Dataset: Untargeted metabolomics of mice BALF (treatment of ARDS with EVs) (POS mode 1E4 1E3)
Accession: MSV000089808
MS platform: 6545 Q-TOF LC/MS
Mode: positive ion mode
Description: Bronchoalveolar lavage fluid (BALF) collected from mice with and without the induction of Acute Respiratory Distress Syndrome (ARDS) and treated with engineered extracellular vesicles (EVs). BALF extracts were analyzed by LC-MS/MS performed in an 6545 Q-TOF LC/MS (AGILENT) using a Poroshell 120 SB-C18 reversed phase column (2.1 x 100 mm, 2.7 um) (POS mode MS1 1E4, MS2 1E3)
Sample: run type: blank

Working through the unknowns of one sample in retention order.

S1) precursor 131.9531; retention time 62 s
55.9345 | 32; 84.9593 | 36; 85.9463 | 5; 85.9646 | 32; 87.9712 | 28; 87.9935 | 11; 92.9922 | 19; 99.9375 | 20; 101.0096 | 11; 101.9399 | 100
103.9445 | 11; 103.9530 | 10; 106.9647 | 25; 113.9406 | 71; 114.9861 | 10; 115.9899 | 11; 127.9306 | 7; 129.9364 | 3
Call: Likely inorganic or metal-containing ion. (p = 0.80)

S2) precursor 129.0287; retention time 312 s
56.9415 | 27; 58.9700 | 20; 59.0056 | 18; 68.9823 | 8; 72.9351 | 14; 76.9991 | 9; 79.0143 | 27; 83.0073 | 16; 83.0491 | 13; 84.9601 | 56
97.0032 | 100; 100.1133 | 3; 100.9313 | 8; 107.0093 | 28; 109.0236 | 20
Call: Likely inorganic or metal-containing ion. A better scan would help confirm this. (p = 0.77)

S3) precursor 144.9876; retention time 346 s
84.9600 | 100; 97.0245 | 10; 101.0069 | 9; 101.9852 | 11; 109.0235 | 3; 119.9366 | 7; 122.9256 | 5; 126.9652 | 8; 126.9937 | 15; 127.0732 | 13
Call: Likely inorganic or metal-containing ion. A better scan would help confirm this. (p = 0.67)

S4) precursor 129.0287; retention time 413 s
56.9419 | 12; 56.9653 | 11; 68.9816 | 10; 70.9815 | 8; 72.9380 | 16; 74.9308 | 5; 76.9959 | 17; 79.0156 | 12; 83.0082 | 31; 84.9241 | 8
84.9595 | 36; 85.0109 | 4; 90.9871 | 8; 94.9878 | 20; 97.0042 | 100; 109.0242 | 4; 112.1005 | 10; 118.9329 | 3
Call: Likely inorganic or metal-containing ion. A better scan would help confirm this. (p = 0.77)

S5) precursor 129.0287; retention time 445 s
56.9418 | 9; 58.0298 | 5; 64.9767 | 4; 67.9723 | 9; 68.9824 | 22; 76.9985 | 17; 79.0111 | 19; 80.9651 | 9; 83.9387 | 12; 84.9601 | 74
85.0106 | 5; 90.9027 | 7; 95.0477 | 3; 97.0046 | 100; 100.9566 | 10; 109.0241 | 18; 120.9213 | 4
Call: Likely inorganic or metal-containing ion. A better scan would help confirm this. (p = 0.77)

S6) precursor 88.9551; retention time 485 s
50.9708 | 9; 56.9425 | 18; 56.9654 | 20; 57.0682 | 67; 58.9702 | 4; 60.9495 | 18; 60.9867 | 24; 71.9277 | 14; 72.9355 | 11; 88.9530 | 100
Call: Likely inorganic or metal-containing ion. (p = 0.80)

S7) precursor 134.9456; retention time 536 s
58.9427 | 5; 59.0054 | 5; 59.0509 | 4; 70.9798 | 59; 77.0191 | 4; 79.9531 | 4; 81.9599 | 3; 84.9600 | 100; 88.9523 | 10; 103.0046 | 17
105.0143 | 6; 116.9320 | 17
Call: Likely inorganic or metal-containing ion. (p = 0.80)

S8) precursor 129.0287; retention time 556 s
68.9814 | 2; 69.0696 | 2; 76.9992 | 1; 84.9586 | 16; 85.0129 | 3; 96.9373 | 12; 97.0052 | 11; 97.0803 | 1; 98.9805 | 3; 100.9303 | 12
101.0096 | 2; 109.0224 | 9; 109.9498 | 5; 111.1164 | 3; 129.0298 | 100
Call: Likely inorganic or metal-containing ion. A better scan would help confirm this. (p = 0.78)
